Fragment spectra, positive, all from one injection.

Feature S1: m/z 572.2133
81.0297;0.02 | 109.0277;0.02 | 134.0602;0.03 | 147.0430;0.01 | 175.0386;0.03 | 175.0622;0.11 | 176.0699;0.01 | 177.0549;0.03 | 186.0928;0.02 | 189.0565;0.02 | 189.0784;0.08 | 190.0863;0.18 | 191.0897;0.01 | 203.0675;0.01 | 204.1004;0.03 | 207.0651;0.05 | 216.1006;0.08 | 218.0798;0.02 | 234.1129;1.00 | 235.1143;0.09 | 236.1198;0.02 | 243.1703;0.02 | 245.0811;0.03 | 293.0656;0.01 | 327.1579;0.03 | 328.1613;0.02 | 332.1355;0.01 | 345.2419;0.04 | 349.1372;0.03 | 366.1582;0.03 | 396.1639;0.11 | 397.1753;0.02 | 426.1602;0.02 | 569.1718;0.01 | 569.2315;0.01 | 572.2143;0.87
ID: Ion formula probably C29H34NO11+. Estimated probability 0.71. Eluted at 2.5 min.
Annotated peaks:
- 572.2143 C29H34NO11+ (precursor)
- 396.1639 C19H26NO8+
- 234.1129 C13H16NO3+
- 216.1006 C13H14NO2+
- 207.0651 C11H11O4+
- 190.0863 C11H12NO2+
- 175.0622 C10H9NO2+•

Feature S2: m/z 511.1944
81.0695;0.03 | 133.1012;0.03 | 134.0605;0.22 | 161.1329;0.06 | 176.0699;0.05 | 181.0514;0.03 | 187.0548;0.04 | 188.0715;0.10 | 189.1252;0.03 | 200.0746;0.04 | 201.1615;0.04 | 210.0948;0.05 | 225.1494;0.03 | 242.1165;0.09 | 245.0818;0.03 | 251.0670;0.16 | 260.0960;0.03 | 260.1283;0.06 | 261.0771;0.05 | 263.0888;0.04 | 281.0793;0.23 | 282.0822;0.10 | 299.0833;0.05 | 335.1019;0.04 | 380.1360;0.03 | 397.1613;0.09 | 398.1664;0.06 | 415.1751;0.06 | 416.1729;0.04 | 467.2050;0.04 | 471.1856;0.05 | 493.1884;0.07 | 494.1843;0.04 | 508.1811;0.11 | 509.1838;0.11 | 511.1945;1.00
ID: Ion formula probably C26H32NaO9+. This scan alone may not settle the call. Eluted at 2.6 min.

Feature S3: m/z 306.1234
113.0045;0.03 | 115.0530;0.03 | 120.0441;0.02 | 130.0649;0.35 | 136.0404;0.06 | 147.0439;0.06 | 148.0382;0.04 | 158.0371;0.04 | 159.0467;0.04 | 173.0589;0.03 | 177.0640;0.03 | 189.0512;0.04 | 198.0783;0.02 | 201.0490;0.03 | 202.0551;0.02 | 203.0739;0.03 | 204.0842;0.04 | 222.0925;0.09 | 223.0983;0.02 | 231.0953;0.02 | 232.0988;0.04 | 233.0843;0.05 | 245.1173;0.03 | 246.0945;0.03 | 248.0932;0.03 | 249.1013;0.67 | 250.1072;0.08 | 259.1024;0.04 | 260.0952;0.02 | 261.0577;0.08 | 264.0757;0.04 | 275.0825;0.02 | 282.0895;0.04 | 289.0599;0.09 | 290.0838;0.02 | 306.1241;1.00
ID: Likely formula C18H15N3O2 ([M+H]+, ion C18H16N3O2+). Estimated probability 0.82. Eluted at 2.6 min.
Annotated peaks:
- 306.1241 C18H16N3O2+ (precursor)
- 264.0757 C15H10N3O2+
- 249.1013 C16H13N2O+
- 222.0925 C15H12NO+
- 173.0589 C11H9O2+
- 148.0382 C8H6NO2+
- 147.0439 C9H7O2+
- 130.0649 C9H8N+

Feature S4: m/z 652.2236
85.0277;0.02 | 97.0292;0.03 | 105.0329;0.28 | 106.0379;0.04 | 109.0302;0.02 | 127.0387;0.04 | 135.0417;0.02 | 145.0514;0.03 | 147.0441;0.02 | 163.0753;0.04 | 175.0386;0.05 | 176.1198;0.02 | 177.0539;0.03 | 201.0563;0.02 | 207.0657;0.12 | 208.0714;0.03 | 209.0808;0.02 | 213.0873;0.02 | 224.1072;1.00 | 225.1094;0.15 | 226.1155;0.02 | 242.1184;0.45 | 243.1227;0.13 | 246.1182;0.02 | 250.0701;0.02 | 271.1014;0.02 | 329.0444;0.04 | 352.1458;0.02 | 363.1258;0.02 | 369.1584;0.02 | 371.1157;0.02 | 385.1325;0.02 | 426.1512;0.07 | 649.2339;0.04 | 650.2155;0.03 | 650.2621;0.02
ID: Ion formula probably C30H38NO15+. Estimated probability 0.57. Eluted at 2.6 min.
Annotated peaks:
- 242.1184 C15H16NO2+
- 224.1072 C15H14NO+
- 207.0657 C11H11O4+
- 175.0386 C10H7O3+
- 105.0329 C7H5O+

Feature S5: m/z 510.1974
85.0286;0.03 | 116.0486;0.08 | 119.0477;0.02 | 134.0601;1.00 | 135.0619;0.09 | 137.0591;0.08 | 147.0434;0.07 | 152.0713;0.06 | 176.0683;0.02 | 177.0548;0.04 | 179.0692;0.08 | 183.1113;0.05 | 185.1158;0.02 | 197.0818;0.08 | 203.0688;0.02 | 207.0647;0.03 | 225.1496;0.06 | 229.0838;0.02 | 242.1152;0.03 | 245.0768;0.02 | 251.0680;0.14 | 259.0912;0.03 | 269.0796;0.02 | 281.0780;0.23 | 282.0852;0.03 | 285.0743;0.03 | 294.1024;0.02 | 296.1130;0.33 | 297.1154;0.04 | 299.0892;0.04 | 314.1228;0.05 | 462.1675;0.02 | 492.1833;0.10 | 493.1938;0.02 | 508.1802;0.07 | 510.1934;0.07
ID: Ion formula probably C24H32NO11+. Estimated probability 0.70. Eluted at 2.6 min.
Annotated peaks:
- 510.1934 C24H32NO11+ (precursor)
- 492.1833 C24H30NO10+
- 314.1228 C14H20NO7+
- 296.1130 C14H18NO6+
- 225.1496 C13H21O3+
- 197.0818 C10H13O4+
- 179.0692 C10H11O3+
- 152.0713 C8H10NO2+
- 147.0434 C9H7O2+
- 137.0591 C8H9O2+
- 134.0601 C8H8NO+
- 116.0486 C8H6N+

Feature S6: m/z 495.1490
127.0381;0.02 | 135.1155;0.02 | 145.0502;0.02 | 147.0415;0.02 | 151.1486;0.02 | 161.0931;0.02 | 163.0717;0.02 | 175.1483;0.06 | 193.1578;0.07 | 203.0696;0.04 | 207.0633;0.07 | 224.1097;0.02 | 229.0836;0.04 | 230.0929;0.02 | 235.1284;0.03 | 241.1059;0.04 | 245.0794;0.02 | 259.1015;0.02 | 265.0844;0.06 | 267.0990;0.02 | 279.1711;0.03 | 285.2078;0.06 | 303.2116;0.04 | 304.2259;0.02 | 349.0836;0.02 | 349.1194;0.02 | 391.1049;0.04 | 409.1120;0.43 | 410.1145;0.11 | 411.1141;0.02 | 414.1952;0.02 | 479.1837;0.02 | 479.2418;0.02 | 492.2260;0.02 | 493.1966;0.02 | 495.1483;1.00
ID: Ion formula probably C21H28NaO12+. This scan alone may not settle the call. Estimated probability 0.77. Eluted at 2.7 min.
Annotated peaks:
- 495.1483 C21H28NaO12+ (precursor)
- 267.0990 C15H16NaO3+
- 259.1015 C8H19O9+
- 229.0836 C12H14NaO3+
- 207.0633 C9H12NaO4+
- 203.0696 C12H11O3+
- 193.1578 C13H21O+
- 175.1483 C13H19+
- 161.0931 C9H14NaO+
- 151.1486 C11H19+
- 147.0415 C7H8NaO2+
- 145.0502 C6H9O4+
- 127.0381 C6H7O3+
Ranked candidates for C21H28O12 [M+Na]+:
- 14% COc1cc(C=CC(=O)OCC2OC(OC(C)(C)C(=O)O)C(O)C(O)C2O)cc(OC)c1O
- 86% not listed

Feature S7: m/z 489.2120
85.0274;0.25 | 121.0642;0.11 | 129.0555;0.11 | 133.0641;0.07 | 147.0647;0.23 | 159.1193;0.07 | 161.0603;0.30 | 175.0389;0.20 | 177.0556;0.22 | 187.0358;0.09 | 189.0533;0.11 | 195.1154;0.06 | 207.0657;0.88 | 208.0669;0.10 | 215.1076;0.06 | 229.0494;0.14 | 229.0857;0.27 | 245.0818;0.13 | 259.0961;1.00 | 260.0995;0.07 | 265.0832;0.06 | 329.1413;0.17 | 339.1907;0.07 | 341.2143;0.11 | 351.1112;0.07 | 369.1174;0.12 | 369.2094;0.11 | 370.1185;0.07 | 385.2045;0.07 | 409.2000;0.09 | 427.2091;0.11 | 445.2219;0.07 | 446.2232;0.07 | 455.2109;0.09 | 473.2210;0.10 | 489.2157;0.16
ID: Ion formula probably C26H33O9+. Estimated probability 0.60. Eluted at 2.7 min.
Annotated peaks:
- 489.2157 C26H33O9+ (precursor)
- 445.2219 C25H33O7+
- 427.2091 C25H31O6+
- 409.2000 C25H29O5+
- 369.1174 C17H21O9+
- 259.0961 C15H15O4+
- 245.0818 C14H13O4+
- 229.0857 C14H13O3+
- 229.0494 C13H9O4+
- 215.1076 C14H15O2+
- 207.0657 C11H11O4+
- 177.0556 C10H9O3+
- 175.0389 C10H7O3+
- 161.0603 C10H9O2+
- 147.0647 C6H11O4+
- 133.0641 C9H9O+
- 129.0555 C6H9O3+
- 121.0642 C8H9O+
- 85.0274 C4H5O2+

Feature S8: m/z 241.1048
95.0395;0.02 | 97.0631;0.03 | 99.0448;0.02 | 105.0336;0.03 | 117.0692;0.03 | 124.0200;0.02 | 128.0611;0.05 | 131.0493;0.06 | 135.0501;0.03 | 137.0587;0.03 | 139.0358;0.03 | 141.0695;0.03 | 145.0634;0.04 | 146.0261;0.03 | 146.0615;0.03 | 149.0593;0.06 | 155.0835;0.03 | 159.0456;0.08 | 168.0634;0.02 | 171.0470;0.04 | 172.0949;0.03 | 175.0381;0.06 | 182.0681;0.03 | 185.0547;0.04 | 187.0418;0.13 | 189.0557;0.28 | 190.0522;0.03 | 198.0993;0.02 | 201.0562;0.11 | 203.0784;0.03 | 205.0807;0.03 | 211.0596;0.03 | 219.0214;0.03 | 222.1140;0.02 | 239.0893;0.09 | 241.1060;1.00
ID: Fragments with one fitting formula: 141.0695 C11H9+, 117.0692 C9H9+, 99.0448 C5H7O2+. Eluted at 2.7 min.

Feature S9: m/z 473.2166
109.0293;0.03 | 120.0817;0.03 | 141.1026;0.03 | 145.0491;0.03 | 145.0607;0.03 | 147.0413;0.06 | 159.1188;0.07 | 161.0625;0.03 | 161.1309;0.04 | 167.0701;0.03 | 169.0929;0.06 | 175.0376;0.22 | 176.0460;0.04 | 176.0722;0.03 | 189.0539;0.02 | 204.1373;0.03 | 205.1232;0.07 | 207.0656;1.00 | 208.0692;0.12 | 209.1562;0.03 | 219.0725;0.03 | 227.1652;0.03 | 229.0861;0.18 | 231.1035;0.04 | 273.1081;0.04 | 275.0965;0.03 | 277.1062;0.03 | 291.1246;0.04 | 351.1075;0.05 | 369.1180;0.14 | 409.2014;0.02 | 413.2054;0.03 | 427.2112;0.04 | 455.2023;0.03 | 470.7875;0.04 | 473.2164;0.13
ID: Ion formula probably C26H33O8+. This scan alone may not settle the call. Estimated probability 0.89. Eluted at 2.7 min.
Annotated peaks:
- 473.2164 C26H33O8+ (precursor)
- 427.2112 C25H31O6+
- 351.1075 C17H19O8+
- 229.0861 C14H13O3+
- 207.0656 C11H11O4+
- 205.1232 C13H17O2+

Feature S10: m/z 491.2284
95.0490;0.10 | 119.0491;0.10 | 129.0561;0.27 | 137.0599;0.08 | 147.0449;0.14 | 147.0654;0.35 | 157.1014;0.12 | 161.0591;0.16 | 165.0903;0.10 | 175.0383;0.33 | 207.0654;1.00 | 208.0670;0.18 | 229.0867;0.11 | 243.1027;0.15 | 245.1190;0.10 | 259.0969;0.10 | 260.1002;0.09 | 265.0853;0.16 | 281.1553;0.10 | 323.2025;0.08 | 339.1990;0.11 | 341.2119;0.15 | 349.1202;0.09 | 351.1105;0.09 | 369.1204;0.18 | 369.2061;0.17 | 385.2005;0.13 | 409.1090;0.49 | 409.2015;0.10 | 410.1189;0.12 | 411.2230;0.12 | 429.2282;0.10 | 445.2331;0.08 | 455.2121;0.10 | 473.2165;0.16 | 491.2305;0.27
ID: Ion formula probably C26H35O9+. Estimated probability 0.51. Eluted at 2.8 min.
Annotated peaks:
- 491.2305 C26H35O9+ (precursor)
- 473.2165 C26H33O8+
- 429.2282 C25H33O6+
- 409.2015 C25H29O5+
- 385.2005 C23H29O5+
- 369.2061 C23H29O4+
- 341.2119 C22H29O3+
- 323.2025 C22H27O2+
- 281.1553 C19H21O2+
- 265.0853 C17H13O3+
- 259.0969 C15H15O4+
- 243.1027 C15H15O3+
- 229.0867 C14H13O3+
- 207.0654 C11H11O4+
- 175.0383 C10H7O3+
- 165.0903 C10H13O2+
- 161.0591 C10H9O2+
- 157.1014 C12H13+
- 147.0654 C6H11O4+
- 147.0449 C9H7O2+
- 137.0599 C8H9O2+
- 119.0491 C8H7O+
- 95.0490 C6H7O+

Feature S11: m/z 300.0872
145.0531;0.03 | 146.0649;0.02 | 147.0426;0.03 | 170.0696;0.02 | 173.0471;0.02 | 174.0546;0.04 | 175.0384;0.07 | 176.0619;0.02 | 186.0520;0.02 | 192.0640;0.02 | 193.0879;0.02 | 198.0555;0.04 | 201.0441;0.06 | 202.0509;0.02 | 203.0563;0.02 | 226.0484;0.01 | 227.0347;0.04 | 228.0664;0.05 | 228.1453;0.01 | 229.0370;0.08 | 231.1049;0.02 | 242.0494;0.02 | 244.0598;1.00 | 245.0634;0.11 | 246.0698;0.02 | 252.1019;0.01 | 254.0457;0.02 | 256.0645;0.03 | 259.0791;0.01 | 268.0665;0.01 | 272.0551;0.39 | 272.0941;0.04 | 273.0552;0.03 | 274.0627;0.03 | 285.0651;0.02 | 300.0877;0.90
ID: Likely formula C16H13NO5 ([M+H]+, ion C16H14NO5+). Estimated probability 0.90. Eluted at 2.8 min.
Annotated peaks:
- 300.0877 C16H14NO5+ (precursor)
- 272.0551 C14H10NO5+
- 244.0598 C13H10NO4+
- 228.0664 C13H10NO3+
- 175.0384 C10H7O3+
- 174.0546 C10H8NO2+

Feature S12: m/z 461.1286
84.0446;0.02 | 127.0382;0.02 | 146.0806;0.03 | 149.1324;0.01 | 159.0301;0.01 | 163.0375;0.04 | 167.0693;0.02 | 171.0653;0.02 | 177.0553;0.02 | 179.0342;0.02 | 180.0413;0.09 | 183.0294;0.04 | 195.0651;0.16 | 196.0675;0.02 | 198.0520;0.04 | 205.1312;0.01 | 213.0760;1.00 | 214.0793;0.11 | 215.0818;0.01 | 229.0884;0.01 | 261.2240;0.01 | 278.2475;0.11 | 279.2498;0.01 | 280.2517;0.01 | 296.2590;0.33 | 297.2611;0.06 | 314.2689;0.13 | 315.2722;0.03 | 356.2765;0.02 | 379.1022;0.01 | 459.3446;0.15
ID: Ion formula probably C19H25O13+. This scan alone may not settle the call. Estimated probability 0.65. Eluted at 2.8 min.
Annotated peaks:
- 213.0760 C10H13O5+
- 195.0651 C10H11O4+

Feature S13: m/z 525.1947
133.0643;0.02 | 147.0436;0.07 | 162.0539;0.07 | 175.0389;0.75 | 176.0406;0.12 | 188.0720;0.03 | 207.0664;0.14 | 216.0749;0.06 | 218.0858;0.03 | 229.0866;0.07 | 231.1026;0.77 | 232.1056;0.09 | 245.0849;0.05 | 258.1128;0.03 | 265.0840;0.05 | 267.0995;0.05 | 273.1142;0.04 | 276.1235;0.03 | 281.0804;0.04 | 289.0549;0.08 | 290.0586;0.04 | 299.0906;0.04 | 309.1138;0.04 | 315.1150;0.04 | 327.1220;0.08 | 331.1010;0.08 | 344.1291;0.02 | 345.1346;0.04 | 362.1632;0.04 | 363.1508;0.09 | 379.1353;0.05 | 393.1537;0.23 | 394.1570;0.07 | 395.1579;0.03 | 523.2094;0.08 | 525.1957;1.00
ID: Ion formula probably C23H34NaO12+. This scan alone may not settle the call. Estimated probability 0.82. Eluted at 2.8 min.
Annotated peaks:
- 525.1957 C23H34NaO12+ (precursor)
- 379.1353 C17H24NaO8+
- 363.1508 C12H27O12+
- 327.1220 C17H20NaO5+
- 309.1138 C10H22NaO9+
- 299.0906 C15H16NaO5+
- 289.0549 C11H13O9+
- 281.0804 C17H13O4+
- 267.0995 C15H16NaO3+
- 231.1026 C14H15O3+
- 229.0866 C14H13O3+
- 207.0664 C11H11O4+
- 175.0389 C10H7O3+
- 147.0436 C9H7O2+
Ranked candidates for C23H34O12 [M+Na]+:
- 14% C=CCc1cc(OC)c(OC2OC(COC3OC(C)C(O)C(O)C3O)C(O)C(O)C2O)c(OC)c1
- 3% C=CCc1cc(OC)c(OC2OC(CO)C(O)C(O)C2OC2OC(C)C(O)C(O)C2O)c(OC)c1
- 83% not listed

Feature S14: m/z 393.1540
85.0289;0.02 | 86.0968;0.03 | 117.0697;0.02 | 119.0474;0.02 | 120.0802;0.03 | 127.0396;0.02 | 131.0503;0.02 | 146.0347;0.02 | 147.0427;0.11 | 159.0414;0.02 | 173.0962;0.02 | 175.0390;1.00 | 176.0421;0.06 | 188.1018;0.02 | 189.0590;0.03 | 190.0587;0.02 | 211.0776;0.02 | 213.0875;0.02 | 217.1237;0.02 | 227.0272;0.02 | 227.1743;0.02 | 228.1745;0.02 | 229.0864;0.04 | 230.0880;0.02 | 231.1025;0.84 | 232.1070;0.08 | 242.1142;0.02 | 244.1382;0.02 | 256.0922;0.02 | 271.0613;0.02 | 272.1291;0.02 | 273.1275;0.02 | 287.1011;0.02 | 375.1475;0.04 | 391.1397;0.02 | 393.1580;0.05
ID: Likely formula C20H24O8 ([M+H]+, ion C20H25O8+). Estimated probability 0.90. Eluted at 2.8 min.
Annotated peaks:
- 393.1580 C20H25O8+ (precursor)
- 231.1025 C14H15O3+
- 229.0864 C14H13O3+
- 175.0390 C10H7O3+
Ranked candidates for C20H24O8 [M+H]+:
- 14% CC(C)=CCc1cc2ccc(=O)oc2cc1OC1OC(CO)C(O)C(O)C1O
- 7% CC(C)=CCc1c(OC2(O)C(CO)OCC(O)C2O)ccc2ccc(=O)oc12
- 5% CC(C)=CCc1ccc2oc(=O)c(OC3OC(CO)C(O)C(O)C3O)cc2c1
- 4% CC(C)=CCc1c(OC2OC(CO)C(O)C(O)C2O)ccc2ccc(=O)oc12
- 70% not listed

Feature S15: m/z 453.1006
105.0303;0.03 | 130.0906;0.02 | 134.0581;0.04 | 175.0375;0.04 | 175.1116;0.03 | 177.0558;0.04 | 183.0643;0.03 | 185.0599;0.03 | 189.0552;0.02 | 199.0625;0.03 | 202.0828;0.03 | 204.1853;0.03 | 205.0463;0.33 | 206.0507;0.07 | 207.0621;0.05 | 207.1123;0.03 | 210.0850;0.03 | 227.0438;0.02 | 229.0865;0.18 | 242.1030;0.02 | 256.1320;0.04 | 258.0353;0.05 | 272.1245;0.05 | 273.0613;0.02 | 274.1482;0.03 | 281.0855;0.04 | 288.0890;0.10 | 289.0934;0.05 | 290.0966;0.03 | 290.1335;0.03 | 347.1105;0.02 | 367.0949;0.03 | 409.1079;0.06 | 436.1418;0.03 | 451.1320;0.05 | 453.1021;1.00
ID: Ion formula probably C18H22NaO12+. Estimated probability 0.58. Eluted at 2.8 min.
Annotated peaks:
- 453.1021 C18H22NaO12+ (precursor)
- 409.1079 C17H22NaO10+
- 347.1105 C16H20NaO7+
- 289.0934 C12H17O8+
- 273.0613 C11H13O8+
- 272.1245 C13H20O6+•
- 256.1320 C13H20O5+•
- 229.0865 C14H13O3+
- 207.0621 C9H12NaO4+
- 205.0463 C9H10NaO4+
- 189.0552 C11H9O3+
- 185.0599 C12H9O2+
- 183.0643 C9H11O4+
- 175.1116 C12H15O+
- 175.0375 C8H8NaO3+
- 105.0303 C5H6NaO+

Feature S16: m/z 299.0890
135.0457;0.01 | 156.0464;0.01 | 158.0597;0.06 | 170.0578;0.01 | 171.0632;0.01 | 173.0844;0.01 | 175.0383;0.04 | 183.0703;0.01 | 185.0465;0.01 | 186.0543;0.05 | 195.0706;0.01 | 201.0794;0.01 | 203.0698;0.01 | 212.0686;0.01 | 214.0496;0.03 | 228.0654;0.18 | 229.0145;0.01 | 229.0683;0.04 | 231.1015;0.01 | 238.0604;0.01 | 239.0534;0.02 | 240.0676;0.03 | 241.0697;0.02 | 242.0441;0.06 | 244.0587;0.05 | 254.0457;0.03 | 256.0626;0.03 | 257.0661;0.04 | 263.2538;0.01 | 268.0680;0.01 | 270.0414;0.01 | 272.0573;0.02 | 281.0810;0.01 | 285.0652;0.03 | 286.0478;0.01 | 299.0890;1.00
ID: Likely metal adduct ion. Estimated probability 0.57. Eluted at 2.9 min.

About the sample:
Organism or sample type: Citrus sinensis
MS platform: maXis 4G
Preparation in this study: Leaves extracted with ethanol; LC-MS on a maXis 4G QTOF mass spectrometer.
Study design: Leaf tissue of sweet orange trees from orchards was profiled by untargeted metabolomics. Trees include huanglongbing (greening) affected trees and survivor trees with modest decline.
Method: maXis 4G LC-MS
Material: leaf
Extract: ethanol
Study: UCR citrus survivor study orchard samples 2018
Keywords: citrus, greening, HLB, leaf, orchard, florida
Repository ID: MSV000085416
